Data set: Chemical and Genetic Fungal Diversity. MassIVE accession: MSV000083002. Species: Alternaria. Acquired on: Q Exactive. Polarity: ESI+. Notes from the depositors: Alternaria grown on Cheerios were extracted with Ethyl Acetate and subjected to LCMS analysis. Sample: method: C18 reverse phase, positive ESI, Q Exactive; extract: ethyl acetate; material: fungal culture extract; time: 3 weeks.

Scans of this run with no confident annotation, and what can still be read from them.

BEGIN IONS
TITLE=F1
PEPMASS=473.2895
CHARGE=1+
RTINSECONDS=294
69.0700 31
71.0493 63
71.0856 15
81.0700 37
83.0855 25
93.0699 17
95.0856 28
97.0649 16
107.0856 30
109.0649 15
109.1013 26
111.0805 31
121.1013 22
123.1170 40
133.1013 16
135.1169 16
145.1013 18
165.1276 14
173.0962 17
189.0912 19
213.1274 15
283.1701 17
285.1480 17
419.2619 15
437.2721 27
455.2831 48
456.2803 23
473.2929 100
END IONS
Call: Fragments with one fitting formula: 165.1276 C11H17O+, 145.1013 C11H13+, 135.1169 C10H15+, 133.1013 C10H13+, 123.1170 C9H15+, 111.0805 C7H11O+, 109.1013 C8H13+, 109.0649 C7H9O+, 107.0856 C8H11+, 97.0649 C6H9O+, 95.0856 C7H11+, 93.0699 C7H9+, 83.0855 C6H11+, 81.0700 C6H9+, 71.0856 C5H11+, 71.0493 C4H7O+, 69.0700 C5H9+. No formula scored well. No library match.

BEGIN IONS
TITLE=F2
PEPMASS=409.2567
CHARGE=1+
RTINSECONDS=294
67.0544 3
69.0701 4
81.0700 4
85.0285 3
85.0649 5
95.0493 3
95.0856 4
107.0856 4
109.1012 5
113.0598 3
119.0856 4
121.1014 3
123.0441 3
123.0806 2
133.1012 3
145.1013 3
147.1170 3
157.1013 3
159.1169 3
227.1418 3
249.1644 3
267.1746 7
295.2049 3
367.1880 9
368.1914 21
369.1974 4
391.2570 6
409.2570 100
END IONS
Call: Tentative composition C23H37O6+. A better scan would help confirm this.
Peak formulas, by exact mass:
409.2570 = C23H37O6+ (precursor)
295.2049 = C21H27O+
159.1169 = C12H15+
157.1013 = C12H13+
147.1170 = C11H15+
145.1013 = C11H13+
133.1012 = C10H13+
123.0806 = C8H11O+
123.0441 = C7H7O2+
119.0856 = C9H11+
113.0598 = C6H9O2+
109.1012 = C8H13+
107.0856 = C8H11+
95.0856 = C7H11+
95.0493 = C6H7O+
85.0649 = C5H9O+
85.0285 = C4H5O2+
81.0700 = C6H9+
69.0701 = C5H9+
67.0544 = C5H7+

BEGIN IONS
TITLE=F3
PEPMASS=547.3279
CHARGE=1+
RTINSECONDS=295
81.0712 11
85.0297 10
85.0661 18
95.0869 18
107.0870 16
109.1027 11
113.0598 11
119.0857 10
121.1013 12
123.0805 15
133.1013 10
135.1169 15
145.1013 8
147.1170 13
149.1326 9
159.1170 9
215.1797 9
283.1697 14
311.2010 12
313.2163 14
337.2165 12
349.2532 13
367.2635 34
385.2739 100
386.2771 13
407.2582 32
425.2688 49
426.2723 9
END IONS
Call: C31H47O8+; most likely C31H46O8 as [M+H]+. No structure assigned. A better scan would help confirm this.
Peak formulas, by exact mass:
425.2688 = C27H37O4+
385.2739 = C25H37O3+
367.2635 = C25H35O2+
349.2532 = C25H33O+
337.2165 = C23H29O2+
313.2163 = C21H29O2+
311.2010 = C21H27O2+
283.1697 = C19H23O2+
215.1797 = C16H23+
159.1170 = C12H15+
149.1326 = C11H17+
147.1170 = C11H15+
145.1013 = C11H13+
135.1169 = C10H15+
133.1013 = C10H13+
123.0805 = C8H11O+
119.0857 = C9H11+
113.0598 = C6H9O2+
